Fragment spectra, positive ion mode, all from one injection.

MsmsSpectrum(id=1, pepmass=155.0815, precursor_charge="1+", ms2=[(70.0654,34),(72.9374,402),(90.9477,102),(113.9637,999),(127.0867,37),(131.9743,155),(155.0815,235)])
Likely inorganic or metal-containing ion. This scan alone may not settle the call. Estimated probability 0.78. Retention time: 0.6 min.

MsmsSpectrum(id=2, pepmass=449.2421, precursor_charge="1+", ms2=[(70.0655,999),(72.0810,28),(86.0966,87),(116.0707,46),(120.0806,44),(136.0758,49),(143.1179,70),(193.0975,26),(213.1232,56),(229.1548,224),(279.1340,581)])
Ion formula probably C19H37N4O6S+. Another ion of the same compound would help confirm this. Estimated probability 0.57. Retention time: 4.0 min.
Peak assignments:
70.0655 C4H8N+
86.0966 C5H12N+
116.0707 C5H10NO2+
120.0806 C8H10N+
136.0758 C8H10NO+
143.1179 C7H15N2O+
213.1232 C10H17N2O3+
229.1548 C11H21N2O3+

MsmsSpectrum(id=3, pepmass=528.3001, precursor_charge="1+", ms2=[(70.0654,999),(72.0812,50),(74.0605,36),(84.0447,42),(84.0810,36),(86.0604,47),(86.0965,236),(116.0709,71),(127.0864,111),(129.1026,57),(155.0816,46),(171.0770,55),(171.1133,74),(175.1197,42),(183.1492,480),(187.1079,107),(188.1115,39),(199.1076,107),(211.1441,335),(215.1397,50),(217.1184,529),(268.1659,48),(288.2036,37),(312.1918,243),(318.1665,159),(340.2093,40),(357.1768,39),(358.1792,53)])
Small ions: 171.1133 C8H15N2O2+, 171.0770 C7H11N2O3+, 129.1026 C6H13N2O+, 127.0864 C6H11N2O+, 116.0709 C5H10NO2+, 86.0965 C5H12N+, 72.0812 C4H10N+, 70.0654 C4H8N+. Possible markers: 86.0965 (leucine or isoleucine immonium), 70.0654 (proline immonium). Formula: undetermined. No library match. Retention time: 1.5 min.

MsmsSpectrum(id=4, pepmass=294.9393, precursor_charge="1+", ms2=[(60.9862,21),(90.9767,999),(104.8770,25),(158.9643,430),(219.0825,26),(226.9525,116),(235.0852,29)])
Likely inorganic or metal-containing ion. Estimated probability 0.80. Retention time: 12.8 min.

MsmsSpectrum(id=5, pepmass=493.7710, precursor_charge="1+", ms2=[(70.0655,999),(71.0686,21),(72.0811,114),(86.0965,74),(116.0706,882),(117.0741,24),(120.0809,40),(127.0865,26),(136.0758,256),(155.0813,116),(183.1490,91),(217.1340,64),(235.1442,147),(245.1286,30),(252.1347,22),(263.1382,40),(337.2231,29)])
Small ions: 155.0813 C7H11N2O2+, 136.0758 C8H10NO+, 116.0706 C5H10NO2+, 86.0965 C5H12N+, 72.0811 C4H10N+, 70.0655 C4H8N+. Possible markers: 136.0758 (tyrosine immonium), 70.0655 (proline immonium). Formula: undetermined. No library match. Retention time: 6.3 min.

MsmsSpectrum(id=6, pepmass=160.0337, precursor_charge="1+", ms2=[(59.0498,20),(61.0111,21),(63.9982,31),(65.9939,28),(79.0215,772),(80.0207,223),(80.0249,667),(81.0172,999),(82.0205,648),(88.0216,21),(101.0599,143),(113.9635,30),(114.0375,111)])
Formula: undetermined. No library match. Retention time: 0.9 min.

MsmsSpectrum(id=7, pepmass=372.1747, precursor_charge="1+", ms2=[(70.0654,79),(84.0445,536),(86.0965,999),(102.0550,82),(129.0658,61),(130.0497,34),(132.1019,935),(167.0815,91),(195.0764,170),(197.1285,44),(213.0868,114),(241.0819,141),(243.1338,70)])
Small ions: 167.0815 C8H11N2O2+, 132.1019 C6H14NO2+, 129.0658 C5H9N2O2+, 102.0550 C4H8NO2+, 86.0965 C5H12N+, 84.0445 C4H6NO+, 70.0654 C4H8N+. Possible markers: 86.0965 (leucine or isoleucine immonium), 84.0445 (glutamate or glutamine fragment). Formula: undetermined. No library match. Retention time: 4.1 min.

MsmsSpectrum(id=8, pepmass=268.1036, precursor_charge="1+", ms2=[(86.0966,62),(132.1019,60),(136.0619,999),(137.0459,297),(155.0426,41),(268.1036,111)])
[M+H]+ of C10H13N5O4, probably Adenosine, Nc1ncnc2c1ncn2C1OC(CO)C(O)C1O. Estimated probability 0.82. Retention time: 0.8 min.
Chance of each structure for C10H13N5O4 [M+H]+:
Adenosine, Nc1ncnc2c1ncn2C1OC(CO)C(O)C1O 82%
something else 18%
Peak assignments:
136.0619 C5H6N5+ protonated adenine
137.0459 C5H5N4O+
268.1036 C10H14N5O4+ precursor

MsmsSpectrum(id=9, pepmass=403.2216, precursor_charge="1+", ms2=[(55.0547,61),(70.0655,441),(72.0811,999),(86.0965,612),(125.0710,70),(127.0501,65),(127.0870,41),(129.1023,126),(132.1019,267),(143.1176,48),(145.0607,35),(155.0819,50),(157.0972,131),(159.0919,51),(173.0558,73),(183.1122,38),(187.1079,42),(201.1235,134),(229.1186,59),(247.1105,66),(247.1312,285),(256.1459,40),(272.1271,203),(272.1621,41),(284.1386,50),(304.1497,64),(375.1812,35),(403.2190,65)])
Small ions: 173.0558 C6H9N2O4+, 159.0919 C10H11N2+, 157.0972 C7H13N2O2+, 155.0819 C7H11N2O2+, 132.1019 C6H14NO2+, 129.1023 C6H13N2O+, 127.0501 C5H7N2O2+, 125.0710 C6H9N2O+, 86.0965 C5H12N+, 72.0811 C4H10N+, 70.0655 C4H8N+, 55.0547 C4H7+. Possible markers: 86.0965 (leucine or isoleucine immonium), 70.0655 (proline immonium). Formula: undetermined. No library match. Retention time: 1.9 min.

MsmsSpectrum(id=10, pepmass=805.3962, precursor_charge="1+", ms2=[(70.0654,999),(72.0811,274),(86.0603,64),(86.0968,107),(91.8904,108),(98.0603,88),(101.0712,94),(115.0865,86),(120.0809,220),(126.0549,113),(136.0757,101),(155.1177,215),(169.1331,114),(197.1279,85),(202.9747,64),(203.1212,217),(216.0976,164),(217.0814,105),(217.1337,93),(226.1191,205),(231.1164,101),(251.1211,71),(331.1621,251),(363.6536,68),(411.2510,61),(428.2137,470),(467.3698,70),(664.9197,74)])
Small ions: 169.1331 C9H17N2O+, 155.1177 C8H15N2O+, 136.0757 C8H10NO+, 126.0549 C6H8NO2+, 120.0809 C8H10N+, 115.0865 C5H11N2O+, 101.0712 C4H9N2O+, 98.0603 C5H8NO+, 86.0968 C5H12N+, 86.0603 C4H8NO+, 72.0811 C4H10N+, 70.0654 C4H8N+. Possible markers: 120.0809 (phenylalanine immonium), 70.0654 (proline immonium). Formula: undetermined. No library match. Retention time: 4.4 min.

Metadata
Species: Bacteroides thetaiotaomicron
MS platform: Q Exactive
Preparation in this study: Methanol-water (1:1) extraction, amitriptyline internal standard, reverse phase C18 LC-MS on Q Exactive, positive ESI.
Medium: diluted BHI
Method: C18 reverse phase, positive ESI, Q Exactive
Strain: VPI-5482
Time: 12 h
Dose: 20 uL
Treatment: none (BHI only)
Setting: anaerobic
Extract: methanol-water (1:1)
Material: culture supernatant
Title: Bacteroides thetaiotaomicron
Keywords: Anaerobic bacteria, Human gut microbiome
